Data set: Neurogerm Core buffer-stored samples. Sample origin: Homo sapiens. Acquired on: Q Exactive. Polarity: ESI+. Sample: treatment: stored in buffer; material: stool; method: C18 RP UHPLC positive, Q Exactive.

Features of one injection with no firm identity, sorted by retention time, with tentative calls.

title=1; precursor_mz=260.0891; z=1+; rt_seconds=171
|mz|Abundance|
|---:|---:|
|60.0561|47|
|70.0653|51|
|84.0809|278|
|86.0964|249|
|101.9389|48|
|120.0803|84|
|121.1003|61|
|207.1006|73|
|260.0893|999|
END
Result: Ion C12H15NNaO4+, likely [M+Na]+ of C12H15NO4; structure open. Another ion of the same compound would help confirm this.
Assigned peaks: 70.0653 = C4H8N+; 84.0809 = C5H10N+; 86.0964 = C5H12N+; 120.0803 = C8H10N+; 121.1003 = C9H13+; 207.1006 = C12H15O3+; 260.0893 = C12H15NNaO4+ (precursor)

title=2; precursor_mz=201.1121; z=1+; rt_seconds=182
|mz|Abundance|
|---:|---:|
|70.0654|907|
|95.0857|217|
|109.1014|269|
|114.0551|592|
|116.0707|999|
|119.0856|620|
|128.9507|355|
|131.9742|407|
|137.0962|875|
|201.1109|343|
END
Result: Mass differences fit CH2O2 + H2O to 137.0962. Fragments with one fitting formula: 137.0962 C9H13O+, 109.1014 C8H13+, 95.0857 C7H11+, 70.0654 C4H8N+. Possible markers: 70.0654 (proline immonium). No confident formula. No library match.

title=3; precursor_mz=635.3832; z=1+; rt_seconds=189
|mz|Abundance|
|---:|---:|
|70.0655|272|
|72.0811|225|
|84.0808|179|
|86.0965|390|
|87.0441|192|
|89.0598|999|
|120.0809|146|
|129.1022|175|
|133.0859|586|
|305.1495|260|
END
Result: Fragments with one fitting formula: 120.0809 C8H10N+, 89.0598 C4H9O2+, 87.0441 C4H7O2+, 86.0965 C5H12N+, 84.0808 C5H10N+, 72.0811 C4H10N+, 70.0655 C4H8N+. Possible markers: 89.0598 (polyethylene glycol unit), 86.0965 (leucine or isoleucine immonium), 84.0808 (lysine or pipecolate immonium). No confident formula. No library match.

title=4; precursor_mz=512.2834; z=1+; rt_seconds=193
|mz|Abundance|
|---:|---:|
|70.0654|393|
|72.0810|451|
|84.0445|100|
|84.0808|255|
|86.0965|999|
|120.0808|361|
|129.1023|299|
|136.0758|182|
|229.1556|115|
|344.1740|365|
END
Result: Fragments with one fitting formula: 136.0758 C8H10NO+, 120.0808 C8H10N+, 86.0965 C5H12N+, 84.0808 C5H10N+, 84.0445 C4H6NO+, 72.0810 C4H10N+, 70.0654 C4H8N+. Possible markers: 136.0758 (tyrosine immonium), 120.0808 (phenylalanine immonium), 86.0965 (leucine or isoleucine immonium). No confident formula. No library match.

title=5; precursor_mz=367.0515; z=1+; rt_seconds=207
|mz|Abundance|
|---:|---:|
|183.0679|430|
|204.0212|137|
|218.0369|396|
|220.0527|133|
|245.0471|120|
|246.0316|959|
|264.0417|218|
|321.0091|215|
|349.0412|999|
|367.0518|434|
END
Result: Mass differences fit H2O to 349.0412, C2H6O to 321.0091. Ranked ion formulas (unconfirmed): C16H16ClN2O4S+, score 0.42. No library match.

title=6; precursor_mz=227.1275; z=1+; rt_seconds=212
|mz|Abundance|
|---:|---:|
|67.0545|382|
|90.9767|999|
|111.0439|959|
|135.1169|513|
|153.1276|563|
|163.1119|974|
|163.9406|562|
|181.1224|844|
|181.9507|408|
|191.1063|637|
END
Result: Ion formula C12H19O4+; adduct and structure open. Possibly formed in the source.
Assigned peaks: 67.0545 = C5H7+; 111.0439 = C6H7O2+; 135.1169 = C10H15+; 153.1276 = C10H17O+; 163.1119 = C11H15O+; 181.1224 = C11H17O2+; 191.1063 = C12H15O2+

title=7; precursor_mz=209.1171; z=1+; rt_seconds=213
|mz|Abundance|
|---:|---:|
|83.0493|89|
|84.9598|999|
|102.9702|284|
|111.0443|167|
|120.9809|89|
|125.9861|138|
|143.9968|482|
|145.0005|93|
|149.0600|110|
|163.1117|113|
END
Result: Ion formula C12H17O3+; adduct and structure open. This scan alone may not settle the call. Much of the strong signal is not assigned to this ion.

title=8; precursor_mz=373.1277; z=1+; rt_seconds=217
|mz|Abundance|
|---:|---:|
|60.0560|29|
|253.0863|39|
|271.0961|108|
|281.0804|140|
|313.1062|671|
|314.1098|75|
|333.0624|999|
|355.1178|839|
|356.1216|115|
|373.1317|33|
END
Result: Ion C20H21O7+, likely [M+H]+ of C20H20O7; structure open.
Assigned peaks: 271.0961 = C16H15O4+; 281.0804 = C17H13O4+; 313.1062 = C18H17O5+; 355.1178 = C20H19O6+; 373.1317 = C20H21O7+ (precursor)
